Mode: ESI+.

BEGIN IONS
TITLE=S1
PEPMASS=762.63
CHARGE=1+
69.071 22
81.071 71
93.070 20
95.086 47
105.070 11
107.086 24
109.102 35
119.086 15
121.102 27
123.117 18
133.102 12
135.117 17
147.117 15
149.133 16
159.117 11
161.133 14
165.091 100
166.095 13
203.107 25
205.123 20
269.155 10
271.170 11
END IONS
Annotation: By mass alone: 161.133 C12H17+, 159.117 C12H15+, 149.133 C11H17+, 147.117 C11H15+, 135.117 C10H15+, 133.102 C10H13+, 123.117 C9H15+, 121.102 C9H13+, 119.086 C9H11+, 109.102 C8H13+, 107.086 C8H11+, 105.070 C8H9+, 95.086 C7H11+, 93.070 C7H9+, 81.071 C6H9+, 69.071 C5H9+. No confident formula. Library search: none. Elutes at 10.2 min.

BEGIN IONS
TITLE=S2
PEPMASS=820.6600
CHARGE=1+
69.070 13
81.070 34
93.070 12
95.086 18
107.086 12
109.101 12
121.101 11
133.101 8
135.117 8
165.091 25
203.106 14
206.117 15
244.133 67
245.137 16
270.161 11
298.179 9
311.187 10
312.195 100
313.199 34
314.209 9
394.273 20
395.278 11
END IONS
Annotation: By mass alone: 135.117 C10H15+, 133.101 C10H13+, 121.101 C9H13+, 109.101 C8H13+, 107.086 C8H11+, 95.086 C7H11+, 93.070 C7H9+, 81.070 C6H9+, 69.070 C5H9+. No confident formula. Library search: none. Elutes at 10.3 min.

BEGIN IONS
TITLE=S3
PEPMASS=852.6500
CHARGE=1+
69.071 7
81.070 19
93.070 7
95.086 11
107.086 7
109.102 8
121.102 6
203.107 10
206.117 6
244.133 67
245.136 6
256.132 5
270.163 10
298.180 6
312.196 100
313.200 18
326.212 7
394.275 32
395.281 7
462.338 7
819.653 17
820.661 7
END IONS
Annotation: By mass alone: 121.102 C9H13+, 109.102 C8H13+, 107.086 C8H11+, 95.086 C7H11+, 93.070 C7H9+, 81.070 C6H9+, 69.071 C5H9+. No confident formula. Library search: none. Elutes at 10.3 min.

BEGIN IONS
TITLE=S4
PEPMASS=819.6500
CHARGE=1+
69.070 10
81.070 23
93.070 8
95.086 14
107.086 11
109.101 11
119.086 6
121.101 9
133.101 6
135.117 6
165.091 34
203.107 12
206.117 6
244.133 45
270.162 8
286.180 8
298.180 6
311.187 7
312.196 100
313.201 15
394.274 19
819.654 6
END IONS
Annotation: By mass alone: 135.117 C10H15+, 133.101 C10H13+, 121.101 C9H13+, 119.086 C9H11+, 109.101 C8H13+, 107.086 C8H11+, 95.086 C7H11+, 93.070 C7H9+, 81.070 C6H9+, 69.070 C5H9+. No confident formula. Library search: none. Elutes at 10.3 min.

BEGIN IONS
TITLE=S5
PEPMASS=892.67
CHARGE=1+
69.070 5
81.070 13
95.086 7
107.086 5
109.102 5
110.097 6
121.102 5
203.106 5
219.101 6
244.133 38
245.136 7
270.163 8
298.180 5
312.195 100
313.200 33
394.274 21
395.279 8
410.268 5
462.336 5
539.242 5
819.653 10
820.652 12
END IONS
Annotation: By mass alone: 110.097 C7H12N+, 107.086 C8H11+, 95.086 C7H11+, 81.070 C6H9+. No confident formula. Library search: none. Elutes at 10.3 min.

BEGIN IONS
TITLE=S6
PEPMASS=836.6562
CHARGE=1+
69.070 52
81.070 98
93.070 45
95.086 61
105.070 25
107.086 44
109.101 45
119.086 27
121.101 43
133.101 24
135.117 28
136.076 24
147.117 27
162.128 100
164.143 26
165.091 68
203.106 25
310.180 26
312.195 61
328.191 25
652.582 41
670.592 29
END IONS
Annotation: By mass alone: 164.143 C11H18N+, 162.128 C11H16N+, 147.117 C11H15+, 135.117 C10H15+, 133.101 C10H13+, 121.101 C9H13+, 119.086 C9H11+, 109.101 C8H13+, 107.086 C8H11+, 105.070 C8H9+, 95.086 C7H11+, 93.070 C7H9+, 81.070 C6H9+, 69.070 C5H9+. No confident formula. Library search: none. Elutes at 10.3 min.

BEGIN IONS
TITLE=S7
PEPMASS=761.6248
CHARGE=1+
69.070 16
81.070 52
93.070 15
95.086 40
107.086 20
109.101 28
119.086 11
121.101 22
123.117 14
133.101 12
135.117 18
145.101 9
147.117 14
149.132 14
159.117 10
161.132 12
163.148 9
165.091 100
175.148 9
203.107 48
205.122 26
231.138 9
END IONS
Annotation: By mass alone: 163.148 C12H19+, 161.132 C12H17+, 159.117 C12H15+, 149.132 C11H17+, 147.117 C11H15+, 145.101 C11H13+, 135.117 C10H15+, 133.101 C10H13+, 123.117 C9H15+, 121.101 C9H13+, 119.086 C9H11+, 109.101 C8H13+, 107.086 C8H11+, 95.086 C7H11+, 93.070 C7H9+, 81.070 C6H9+, 69.070 C5H9+. No confident formula. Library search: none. Elutes at 10.4 min.

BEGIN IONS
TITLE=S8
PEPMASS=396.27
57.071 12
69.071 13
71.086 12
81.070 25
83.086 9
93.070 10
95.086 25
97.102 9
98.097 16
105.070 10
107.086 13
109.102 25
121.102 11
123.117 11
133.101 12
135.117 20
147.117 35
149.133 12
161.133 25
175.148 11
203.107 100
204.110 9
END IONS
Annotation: By mass alone: 161.133 C12H17+, 149.133 C11H17+, 147.117 C11H15+, 135.117 C10H15+, 133.101 C10H13+, 123.117 C9H15+, 121.102 C9H13+, 109.102 C8H13+, 107.086 C8H11+, 105.070 C8H9+, 98.097 C6H12N+, 97.102 C7H13+, 95.086 C7H11+, 93.070 C7H9+, 83.086 C6H11+, 81.070 C6H9+, 71.086 C5H11+, 69.071 C5H9+, 57.071 C4H9+. No confident formula. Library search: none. Elutes at 10.4 min.

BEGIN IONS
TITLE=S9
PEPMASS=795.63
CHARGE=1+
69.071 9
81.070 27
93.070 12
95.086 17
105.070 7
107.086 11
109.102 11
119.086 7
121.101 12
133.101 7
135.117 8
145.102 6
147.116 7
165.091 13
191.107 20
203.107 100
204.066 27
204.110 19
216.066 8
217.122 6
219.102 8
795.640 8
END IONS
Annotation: By mass alone: 147.116 C11H15+, 145.102 C11H13+, 135.117 C10H15+, 133.101 C10H13+, 121.101 C9H13+, 119.086 C9H11+, 109.102 C8H13+, 107.086 C8H11+, 105.070 C8H9+, 95.086 C7H11+, 93.070 C7H9+, 81.070 C6H9+, 69.071 C5H9+. No confident formula. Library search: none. Elutes at 10.4 min.

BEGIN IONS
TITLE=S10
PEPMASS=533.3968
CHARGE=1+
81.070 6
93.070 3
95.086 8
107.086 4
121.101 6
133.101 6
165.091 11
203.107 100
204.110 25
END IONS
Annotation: By mass alone: 133.101 C10H13+, 121.101 C9H13+, 95.086 C7H11+, 81.070 C6H9+. No confident formula. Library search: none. Elutes at 10.5 min.

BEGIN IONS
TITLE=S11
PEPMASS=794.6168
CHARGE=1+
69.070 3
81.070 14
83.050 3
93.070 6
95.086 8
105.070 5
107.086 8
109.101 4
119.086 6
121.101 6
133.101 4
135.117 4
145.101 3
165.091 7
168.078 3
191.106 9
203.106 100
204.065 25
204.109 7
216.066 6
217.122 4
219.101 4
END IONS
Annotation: By mass alone: 121.101 C9H13+, 119.086 C9H11+, 107.086 C8H11+, 95.086 C7H11+, 93.070 C7H9+, 81.070 C6H9+. No confident formula. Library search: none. Elutes at 10.5 min.

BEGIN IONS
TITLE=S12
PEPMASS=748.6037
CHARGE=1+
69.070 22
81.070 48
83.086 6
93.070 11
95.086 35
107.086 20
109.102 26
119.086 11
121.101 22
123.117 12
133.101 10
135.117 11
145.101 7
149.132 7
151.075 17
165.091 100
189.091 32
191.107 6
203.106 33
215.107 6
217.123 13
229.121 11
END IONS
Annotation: By mass alone: 149.132 C11H17+, 145.101 C11H13+, 135.117 C10H15+, 133.101 C10H13+, 123.117 C9H15+, 121.101 C9H13+, 119.086 C9H11+, 109.102 C8H13+, 107.086 C8H11+, 95.086 C7H11+, 93.070 C7H9+, 83.086 C6H11+, 81.070 C6H9+, 69.070 C5H9+. No confident formula. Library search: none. Elutes at 10.5 min.

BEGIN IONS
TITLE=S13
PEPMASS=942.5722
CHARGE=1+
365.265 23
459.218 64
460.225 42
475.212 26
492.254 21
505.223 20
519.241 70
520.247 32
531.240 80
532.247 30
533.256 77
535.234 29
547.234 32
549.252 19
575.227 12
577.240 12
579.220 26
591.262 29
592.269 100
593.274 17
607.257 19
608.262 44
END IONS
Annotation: No confident formula. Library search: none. Elutes at 10.6 min.

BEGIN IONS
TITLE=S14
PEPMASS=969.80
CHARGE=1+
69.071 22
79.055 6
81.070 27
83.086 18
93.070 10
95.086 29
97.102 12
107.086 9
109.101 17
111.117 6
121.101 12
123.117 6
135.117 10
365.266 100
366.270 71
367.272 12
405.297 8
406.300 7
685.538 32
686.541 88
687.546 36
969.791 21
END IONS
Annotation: Tentative composition C59H108NaO8+. Elutes at 10.7 min.

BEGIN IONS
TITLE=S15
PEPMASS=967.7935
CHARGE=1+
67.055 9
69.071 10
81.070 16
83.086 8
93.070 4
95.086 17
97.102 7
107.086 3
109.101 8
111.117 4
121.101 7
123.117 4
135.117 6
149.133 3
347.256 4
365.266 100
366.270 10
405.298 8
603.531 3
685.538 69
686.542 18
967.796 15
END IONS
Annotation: By mass alone: 135.117 C10H15+, 121.101 C9H13+, 109.101 C8H13+, 97.102 C7H13+, 95.086 C7H11+, 83.086 C6H11+, 81.070 C6H9+, 69.071 C5H9+, 67.055 C5H7+. No confident formula. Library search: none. Elutes at 10.7 min.

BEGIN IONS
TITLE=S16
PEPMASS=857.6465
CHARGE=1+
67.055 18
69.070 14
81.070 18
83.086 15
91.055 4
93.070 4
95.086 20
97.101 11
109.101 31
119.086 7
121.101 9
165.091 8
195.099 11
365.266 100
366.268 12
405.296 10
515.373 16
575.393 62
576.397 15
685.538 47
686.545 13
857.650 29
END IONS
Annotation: By mass alone: 121.101 C9H13+, 119.086 C9H11+, 109.101 C8H13+, 97.101 C7H13+, 95.086 C7H11+, 83.086 C6H11+, 81.070 C6H9+, 69.070 C5H9+, 67.055 C5H7+. No confident formula. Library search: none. Elutes at 10.7 min.

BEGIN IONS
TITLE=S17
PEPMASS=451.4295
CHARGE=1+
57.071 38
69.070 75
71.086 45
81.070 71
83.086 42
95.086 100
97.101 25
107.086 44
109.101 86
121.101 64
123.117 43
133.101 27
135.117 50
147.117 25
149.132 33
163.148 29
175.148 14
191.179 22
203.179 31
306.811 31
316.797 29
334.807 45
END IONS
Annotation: By mass alone: 163.148 C12H19+, 149.132 C11H17+, 147.117 C11H15+, 135.117 C10H15+, 133.101 C10H13+, 123.117 C9H15+, 121.101 C9H13+, 109.101 C8H13+, 107.086 C8H11+, 97.101 C7H13+, 95.086 C7H11+, 83.086 C6H11+, 81.070 C6H9+, 71.086 C5H11+, 69.070 C5H9+, 57.071 C4H9+. No confident formula. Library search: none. Elutes at 10.7 min.

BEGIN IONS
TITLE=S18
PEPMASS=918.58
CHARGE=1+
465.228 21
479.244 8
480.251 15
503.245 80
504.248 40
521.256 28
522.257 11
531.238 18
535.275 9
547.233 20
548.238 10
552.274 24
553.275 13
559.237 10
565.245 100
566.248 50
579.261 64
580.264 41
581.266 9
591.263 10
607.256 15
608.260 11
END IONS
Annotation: No confident formula. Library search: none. Elutes at 10.8 min.

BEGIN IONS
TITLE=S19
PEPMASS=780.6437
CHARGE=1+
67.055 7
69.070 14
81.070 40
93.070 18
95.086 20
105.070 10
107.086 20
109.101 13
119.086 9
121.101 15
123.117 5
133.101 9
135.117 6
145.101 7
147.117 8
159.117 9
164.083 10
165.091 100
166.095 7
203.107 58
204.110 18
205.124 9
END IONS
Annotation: By mass alone: 159.117 C12H15+, 147.117 C11H15+, 145.101 C11H13+, 135.117 C10H15+, 133.101 C10H13+, 123.117 C9H15+, 121.101 C9H13+, 119.086 C9H11+, 109.101 C8H13+, 107.086 C8H11+, 105.070 C8H9+, 95.086 C7H11+, 93.070 C7H9+, 81.070 C6H9+, 69.070 C5H9+, 67.055 C5H7+. No confident formula. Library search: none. Elutes at 10.8 min.

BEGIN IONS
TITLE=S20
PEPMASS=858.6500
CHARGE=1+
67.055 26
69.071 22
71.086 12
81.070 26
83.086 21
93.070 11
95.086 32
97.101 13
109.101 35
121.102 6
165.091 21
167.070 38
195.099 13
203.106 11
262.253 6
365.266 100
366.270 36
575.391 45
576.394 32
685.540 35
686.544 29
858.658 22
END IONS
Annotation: By mass alone: 121.102 C9H13+, 109.101 C8H13+, 97.101 C7H13+, 95.086 C7H11+, 93.070 C7H9+, 83.086 C6H11+, 81.070 C6H9+, 71.086 C5H11+, 69.071 C5H9+, 67.055 C5H7+. No confident formula. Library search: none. Elutes at 10.8 min.

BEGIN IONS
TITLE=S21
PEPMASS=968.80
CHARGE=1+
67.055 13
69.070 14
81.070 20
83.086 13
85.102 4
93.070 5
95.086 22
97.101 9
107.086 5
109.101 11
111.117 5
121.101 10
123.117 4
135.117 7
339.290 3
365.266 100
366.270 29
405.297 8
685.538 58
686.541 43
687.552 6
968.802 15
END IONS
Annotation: Tentative composition C59H108NaO8+. Elutes at 10.9 min.

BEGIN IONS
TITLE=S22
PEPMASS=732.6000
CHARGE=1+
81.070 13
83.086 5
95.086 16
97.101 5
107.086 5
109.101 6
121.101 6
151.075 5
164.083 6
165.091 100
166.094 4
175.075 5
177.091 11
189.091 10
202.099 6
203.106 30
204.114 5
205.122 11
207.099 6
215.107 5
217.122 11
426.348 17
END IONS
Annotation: By mass alone: 121.101 C9H13+, 109.101 C8H13+, 95.086 C7H11+, 81.070 C6H9+. No confident formula. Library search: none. Elutes at 11.0 min.

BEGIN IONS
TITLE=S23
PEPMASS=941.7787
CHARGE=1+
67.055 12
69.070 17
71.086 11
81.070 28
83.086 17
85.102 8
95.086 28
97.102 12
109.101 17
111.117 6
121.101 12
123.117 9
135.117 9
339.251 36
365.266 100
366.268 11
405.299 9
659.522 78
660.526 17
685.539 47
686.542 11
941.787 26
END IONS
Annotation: By mass alone: 135.117 C10H15+, 123.117 C9H15+, 121.101 C9H13+, 111.117 C8H15+, 109.101 C8H13+, 97.102 C7H13+, 95.086 C7H11+, 85.102 C6H13+, 83.086 C6H11+, 81.070 C6H9+, 71.086 C5H11+, 69.070 C5H9+, 67.055 C5H7+. No confident formula. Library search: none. Elutes at 11.0 min.

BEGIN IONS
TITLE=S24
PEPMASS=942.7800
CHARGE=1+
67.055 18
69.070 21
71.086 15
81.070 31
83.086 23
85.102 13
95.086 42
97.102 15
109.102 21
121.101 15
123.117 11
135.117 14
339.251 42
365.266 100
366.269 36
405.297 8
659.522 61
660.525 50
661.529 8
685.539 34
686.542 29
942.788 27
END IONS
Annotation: Tentative composition C57H106NaO8+. Elutes at 11.0 min.

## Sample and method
Organism or sample type: Euphorbiaceae
Acquired on: Q-Exactive Plus
Preparation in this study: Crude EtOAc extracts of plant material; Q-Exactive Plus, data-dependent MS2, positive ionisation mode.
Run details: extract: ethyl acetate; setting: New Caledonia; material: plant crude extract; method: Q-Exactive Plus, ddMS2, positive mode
Project: New Caledonian Euphorbiaceae part1
